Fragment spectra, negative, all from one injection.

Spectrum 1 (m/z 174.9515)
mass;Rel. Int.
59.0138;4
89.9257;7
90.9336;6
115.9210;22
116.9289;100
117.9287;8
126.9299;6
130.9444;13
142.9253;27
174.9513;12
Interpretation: Likely inorganic or metal-containing ion. RT = 598 s Energy setting: 40.

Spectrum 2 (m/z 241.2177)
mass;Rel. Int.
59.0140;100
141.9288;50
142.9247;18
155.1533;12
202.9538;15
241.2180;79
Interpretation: Best ion formula, uncertain: C15H29O2-. The spectrum may be mixed. RT = 600 s Energy setting: 40.
Peak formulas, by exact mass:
59.0140 C2H3O2-
241.2180 precursor

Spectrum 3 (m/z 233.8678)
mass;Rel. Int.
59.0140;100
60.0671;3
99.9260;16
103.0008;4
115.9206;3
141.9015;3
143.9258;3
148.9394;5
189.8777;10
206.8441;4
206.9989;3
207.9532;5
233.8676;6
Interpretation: Likely inorganic or metal-containing ion. The spectrum may be mixed. RT = 589 s Energy setting: 40.

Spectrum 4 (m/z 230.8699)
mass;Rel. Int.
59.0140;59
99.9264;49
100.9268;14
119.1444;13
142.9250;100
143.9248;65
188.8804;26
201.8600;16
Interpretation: Likely inorganic or metal-containing ion. RT = 593 s Energy setting: 40.

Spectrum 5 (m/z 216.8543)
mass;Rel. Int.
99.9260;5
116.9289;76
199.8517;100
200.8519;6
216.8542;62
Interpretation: Likely inorganic or metal-containing ion. RT = 596 s Energy setting: 40.

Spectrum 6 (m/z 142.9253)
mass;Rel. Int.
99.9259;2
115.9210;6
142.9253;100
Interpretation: Best ion formula, uncertain: C3BrN2-. RT = 597 s Energy setting: 40.

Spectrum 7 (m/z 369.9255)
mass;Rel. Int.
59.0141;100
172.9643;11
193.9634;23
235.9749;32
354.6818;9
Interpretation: Likely inorganic or metal-containing ion. RT = 590 s Energy setting: 40.

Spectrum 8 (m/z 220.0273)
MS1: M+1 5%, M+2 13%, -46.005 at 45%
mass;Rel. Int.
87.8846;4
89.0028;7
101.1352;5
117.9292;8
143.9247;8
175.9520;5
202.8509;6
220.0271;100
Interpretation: Likely inorganic or metal-containing ion. RT = 591 s Energy setting: 40.

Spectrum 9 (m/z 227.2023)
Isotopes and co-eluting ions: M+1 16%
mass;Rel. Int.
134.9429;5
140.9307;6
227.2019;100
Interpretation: Best ion formula, uncertain: C14H27O2-. A better scan would help confirm this. RT = 593 s Energy setting: 40.

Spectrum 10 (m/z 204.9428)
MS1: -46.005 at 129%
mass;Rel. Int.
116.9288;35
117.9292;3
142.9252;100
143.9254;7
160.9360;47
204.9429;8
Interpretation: Likely inorganic or metal-containing ion. RT = 594 s Energy setting: 40.

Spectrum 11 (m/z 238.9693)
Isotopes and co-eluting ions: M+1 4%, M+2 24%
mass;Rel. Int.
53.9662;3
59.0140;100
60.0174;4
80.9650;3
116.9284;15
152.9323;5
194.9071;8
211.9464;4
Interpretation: Tentative formulas, best first: C6H7O6S2- 0.30; C9H4ClN2O2S- 0.09. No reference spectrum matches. RT = 599 s Energy setting: 40.

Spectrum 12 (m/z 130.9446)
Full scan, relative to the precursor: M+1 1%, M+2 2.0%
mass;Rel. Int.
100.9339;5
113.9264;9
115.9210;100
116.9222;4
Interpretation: Likely inorganic or metal-containing ion. RT = 599 s Energy setting: 40.

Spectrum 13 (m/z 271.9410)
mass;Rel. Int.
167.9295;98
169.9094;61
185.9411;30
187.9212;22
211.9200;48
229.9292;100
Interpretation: Likely inorganic or metal-containing ion. RT = 596 s Energy setting: 40.

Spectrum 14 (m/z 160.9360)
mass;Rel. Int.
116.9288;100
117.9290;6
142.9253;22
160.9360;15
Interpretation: Likely inorganic or metal-containing ion. RT = 597 s Energy setting: 40.

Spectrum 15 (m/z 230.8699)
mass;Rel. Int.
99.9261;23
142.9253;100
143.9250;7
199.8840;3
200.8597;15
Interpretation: Likely inorganic or metal-containing ion. RT = 591 s Energy setting: 40.

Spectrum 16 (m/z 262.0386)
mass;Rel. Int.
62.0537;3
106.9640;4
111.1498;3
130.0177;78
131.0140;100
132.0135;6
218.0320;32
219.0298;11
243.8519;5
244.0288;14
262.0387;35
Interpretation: Likely metal adduct ion. RT = 598 s Energy setting: 40.

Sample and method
Sample origin: Mus musculus
MS platform: Thermo Q Exactive HF hybrid Orbitrap
Study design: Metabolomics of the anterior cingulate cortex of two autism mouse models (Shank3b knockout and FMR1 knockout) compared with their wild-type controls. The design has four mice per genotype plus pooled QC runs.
Preparation in this study: Cortex ground in liquid nitrogen, extracted with 80% methanol, diluted to 53% methanol, centrifuged. Reversed-phase UHPLC (Hypersil GOLD aQ) on Q Exactive HF, positive and negative modes; Compound Discoverer 3.1.
Genotype: wild type
Strain: FVB129 (wild-type control for FMR1)
Material: anterior cingulate cortex
This injection: chromatography: Reversed phase; Thermo Hypersil GOLD aQ (100 x 2.1mm,1.9um)
Project: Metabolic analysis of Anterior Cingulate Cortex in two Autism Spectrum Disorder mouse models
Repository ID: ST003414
